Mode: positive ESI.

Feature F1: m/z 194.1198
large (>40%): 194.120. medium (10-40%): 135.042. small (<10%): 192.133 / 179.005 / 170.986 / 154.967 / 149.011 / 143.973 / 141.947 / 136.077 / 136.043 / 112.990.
Ion formula C11H16NO2+; adduct and structure open. This scan alone may not settle the call. Retention time: 9.9 min.

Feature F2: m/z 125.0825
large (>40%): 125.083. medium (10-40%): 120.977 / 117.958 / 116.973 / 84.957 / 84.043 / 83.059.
Best ion formula, uncertain: C5H9N4+. This scan alone may not settle the call. Retention time: 10.2 min.

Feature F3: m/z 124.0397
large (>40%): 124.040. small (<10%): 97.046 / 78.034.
Tentatively Picolinic acid, O=C(O)c1ccccn1 (C6H5NO2, [M+H]+). This scan alone may not settle the call. Confidence 0.67. Retention time: 10.2 min.
Chance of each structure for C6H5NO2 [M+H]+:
  Picolinic acid, O=C(O)c1ccccn1 0.67
  2H-azepine-3,4-dione, O=C1C=CC=NCC1=O 0.03
  not listed 0.30
Assigned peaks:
  78.034 = C5H4N+ (CH2O2 lost)
  124.040 = C6H6NO2+ (precursor)

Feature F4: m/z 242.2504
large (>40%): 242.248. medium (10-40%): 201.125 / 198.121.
Best ion formula, uncertain: C15H32NO+. This scan alone may not settle the call. Retention time: 10.1 min.

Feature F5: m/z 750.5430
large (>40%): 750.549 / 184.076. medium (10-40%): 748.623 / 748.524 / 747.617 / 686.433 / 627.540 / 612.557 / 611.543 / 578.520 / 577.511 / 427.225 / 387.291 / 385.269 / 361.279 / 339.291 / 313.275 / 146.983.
Best ion formula, uncertain: C43H77NO7P+. Class: Glycerophospholipids. Confidence 0.65. Retention time: 10.4 min.
Assigned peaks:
  146.983 = C4H4O4P+
  184.076 = C12H10NO+
  313.275 = C19H37O3+
  339.291 = C21H39O3+
  387.291 = C25H39O3+
  427.225 = C22H36O6P+
  611.543 = C41H71O3+
  627.540 = C41H71O4+
  750.549 = C43H77NO7P+ (precursor)

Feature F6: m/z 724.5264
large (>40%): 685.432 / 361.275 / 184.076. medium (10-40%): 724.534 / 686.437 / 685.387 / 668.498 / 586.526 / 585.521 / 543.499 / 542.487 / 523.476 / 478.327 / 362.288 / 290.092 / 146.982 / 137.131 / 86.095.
Best ion formula, uncertain: C41H75NO7P+. Retention time: 10.2 min.
Assigned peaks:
  86.095 = C5H12N+
  137.131 = C10H17+
  184.076 = C12H10NO+
  290.092 = C15H17NO3P+
  361.275 = C23H37O3+
  478.327 = C24H49NO6P+
  523.476 = C33H63O4+
  668.498 = C38H71NO6P+ (C3H4O lost)
  724.534 = C41H75NO7P+ (precursor)

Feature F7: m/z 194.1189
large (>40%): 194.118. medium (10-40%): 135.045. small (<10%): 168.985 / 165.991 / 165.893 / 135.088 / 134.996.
Ion formula C11H16NO2+; adduct and structure open. This scan alone may not settle the call. Retention time: 9.9 min.

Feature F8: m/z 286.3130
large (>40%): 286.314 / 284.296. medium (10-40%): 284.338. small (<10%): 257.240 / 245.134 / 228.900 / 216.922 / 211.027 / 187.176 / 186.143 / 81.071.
Ranked ion formulas (unconfirmed): C18H40NO+, score 0.12. Low-mass fragments fit 81.071 C6H9+. Retention time: 10.4 min.

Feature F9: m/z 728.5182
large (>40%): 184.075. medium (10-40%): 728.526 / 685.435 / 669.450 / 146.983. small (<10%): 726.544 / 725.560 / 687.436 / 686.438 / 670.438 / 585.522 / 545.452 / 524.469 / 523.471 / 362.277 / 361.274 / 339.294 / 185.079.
Best ion formula, uncertain: C38H76NNaO8P+. Class: Glycerophospholipids. Confidence 0.78. Retention time: 10.6 min.
Assigned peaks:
  669.450 = C35H67NaO8P+ (C3H9N lost)
  670.438 = C34H66NNaO8P+ (C4H10 lost)
  728.526 = C38H76NNaO8P+ (precursor)

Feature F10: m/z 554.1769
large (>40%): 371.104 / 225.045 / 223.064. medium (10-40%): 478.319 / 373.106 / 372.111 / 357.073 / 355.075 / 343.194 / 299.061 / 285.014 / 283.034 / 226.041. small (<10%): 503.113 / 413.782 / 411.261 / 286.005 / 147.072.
Likely siloxane background ion. Confidence 0.95. Retention time: 10.5 min.

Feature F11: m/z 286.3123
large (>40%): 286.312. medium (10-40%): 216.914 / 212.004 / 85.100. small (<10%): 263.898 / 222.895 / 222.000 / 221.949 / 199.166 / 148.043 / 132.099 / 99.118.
Best ion formula, uncertain: C18H40NO+. This scan alone may not settle the call. Retention time: 9.8 min.

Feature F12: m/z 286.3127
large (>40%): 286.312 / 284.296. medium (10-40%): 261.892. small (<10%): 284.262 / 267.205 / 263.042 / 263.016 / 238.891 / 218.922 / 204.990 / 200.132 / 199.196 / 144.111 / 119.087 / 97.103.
Best ion formula, uncertain: C18H40NO+. This scan alone may not settle the call. Retention time: 10.6 min.

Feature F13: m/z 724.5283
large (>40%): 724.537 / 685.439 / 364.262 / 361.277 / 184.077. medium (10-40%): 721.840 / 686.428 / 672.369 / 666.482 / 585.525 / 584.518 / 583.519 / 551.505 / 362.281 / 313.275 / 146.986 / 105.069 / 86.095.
Low-mass fragments fit 86.095 C5H12N+. Retention time: 10.1 min.

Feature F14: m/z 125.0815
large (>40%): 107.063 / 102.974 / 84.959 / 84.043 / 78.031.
Best ion formula, uncertain: C5H9N4+. This scan alone may not settle the call. Retention time: 10.0 min.

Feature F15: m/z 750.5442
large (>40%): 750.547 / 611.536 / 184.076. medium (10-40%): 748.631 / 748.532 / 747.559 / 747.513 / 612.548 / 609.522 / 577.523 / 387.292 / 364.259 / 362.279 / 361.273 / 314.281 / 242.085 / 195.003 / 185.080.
Best ion formula, uncertain: C43H77NO7P+. Class: Glycerophospholipids. This scan alone may not settle the call. Confidence 0.85. Retention time: 10.3 min.
Assigned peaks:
  184.076 = C12H10NO+
  195.003 = C5H8O6P+
  361.273 = C23H37O3+
  362.279 = C19H41NO3P+
  364.259 = C18H39NO4P+
  577.523 = C37H69O4+
  750.547 = C43H77NO7P+ (precursor)

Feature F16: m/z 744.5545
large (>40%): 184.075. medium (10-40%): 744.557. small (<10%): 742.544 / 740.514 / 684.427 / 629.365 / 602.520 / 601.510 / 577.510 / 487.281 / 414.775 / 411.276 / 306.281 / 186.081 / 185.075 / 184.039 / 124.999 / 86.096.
Ion C41H79NO8P+, likely [M+H]+ of C41H78NO8P; structure open. Class: Glycerophospholipids. Confidence 0.95. Retention time: 10.3 min.
Assigned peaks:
  86.096 = C5H12N+
  124.999 = C2H6O4P+
  306.281 = C20H36NO+
  744.557 = C41H79NO8P+ (precursor)

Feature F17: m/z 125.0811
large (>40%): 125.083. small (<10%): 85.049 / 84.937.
Best ion formula, uncertain: C5H9N4+. This scan alone may not settle the call. Retention time: 10.2 min.

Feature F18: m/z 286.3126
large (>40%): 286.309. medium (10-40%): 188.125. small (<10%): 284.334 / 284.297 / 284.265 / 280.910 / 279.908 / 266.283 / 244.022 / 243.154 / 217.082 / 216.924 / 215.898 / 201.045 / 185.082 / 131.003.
Best ion formula, uncertain: C18H40NO+. This scan alone may not settle the call. Retention time: 10.4 min.

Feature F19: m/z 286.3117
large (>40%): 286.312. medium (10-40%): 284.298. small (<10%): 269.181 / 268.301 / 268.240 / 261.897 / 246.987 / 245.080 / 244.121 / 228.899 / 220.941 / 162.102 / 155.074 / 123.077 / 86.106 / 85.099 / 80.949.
Best ion formula, uncertain: C18H40NO+. This scan alone may not settle the call. Retention time: 10.6 min.

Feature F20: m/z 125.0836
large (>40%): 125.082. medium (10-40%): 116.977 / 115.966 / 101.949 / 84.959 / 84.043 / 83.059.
Best ion formula, uncertain: C5H9N4+. This scan alone may not settle the call. Retention time: 10.7 min.

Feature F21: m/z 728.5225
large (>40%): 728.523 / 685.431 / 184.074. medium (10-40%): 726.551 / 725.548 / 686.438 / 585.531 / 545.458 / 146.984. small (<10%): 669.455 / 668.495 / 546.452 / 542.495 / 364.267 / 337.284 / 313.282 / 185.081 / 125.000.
Best ion formula, uncertain: C38H76NNaO8P+. Class: Glycerophospholipids. Confidence 0.78. Retention time: 10.4 min.
Assigned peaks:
  146.984 = C4H4O4P+
  546.452 = C32H61NNaO4+
  668.495 = C36H72NNaO6P+ (C2H4O2 lost)
  728.523 = C38H76NNaO8P+ (precursor)

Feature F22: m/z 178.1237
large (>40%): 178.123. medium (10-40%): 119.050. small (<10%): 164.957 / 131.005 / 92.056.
Best ion formula, uncertain: C11H16NO+. Confidence 0.52. Retention time: 9.9 min.
Assigned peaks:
  119.050 = C8H7O+ (C3H9N lost)
  178.123 = C11H16NO+ (precursor)

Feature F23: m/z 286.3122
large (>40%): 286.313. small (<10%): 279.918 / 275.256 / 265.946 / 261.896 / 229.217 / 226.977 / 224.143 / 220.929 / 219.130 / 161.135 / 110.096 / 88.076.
Ion formula C18H40NO+; adduct and structure open. This scan alone may not settle the call. Retention time: 10.4 min.

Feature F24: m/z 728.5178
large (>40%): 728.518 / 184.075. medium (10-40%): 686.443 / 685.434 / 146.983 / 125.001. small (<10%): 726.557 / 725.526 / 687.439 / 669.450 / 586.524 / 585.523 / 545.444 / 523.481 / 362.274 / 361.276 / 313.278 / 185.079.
Best ion formula, uncertain: C38H76NNaO8P+. Class: Glycerophospholipids. Confidence 0.78. Retention time: 10.5 min.
Assigned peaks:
  585.523 = C37H70NaO3+
  669.450 = C35H67NaO8P+ (C3H9N lost)
  728.518 = C38H76NNaO8P+ (precursor)

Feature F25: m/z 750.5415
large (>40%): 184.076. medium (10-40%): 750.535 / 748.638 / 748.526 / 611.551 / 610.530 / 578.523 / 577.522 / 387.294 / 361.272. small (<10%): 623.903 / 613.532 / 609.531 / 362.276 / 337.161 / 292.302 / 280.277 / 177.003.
Best ion formula, uncertain: C43H77NO7P+. Retention time: 10.3 min.
Assigned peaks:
  184.076 = C12H10NO+
  292.302 = C20H38N+
  337.161 = C25H21O+
  361.272 = C23H37O3+
  577.522 = C37H69O4+
  610.530 = C37H73NO3P+
  613.532 = C37H74O4P+
  750.535 = C43H77NO7P+ (precursor)

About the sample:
Mass spectrometer: maXis
Run type: blank
Method: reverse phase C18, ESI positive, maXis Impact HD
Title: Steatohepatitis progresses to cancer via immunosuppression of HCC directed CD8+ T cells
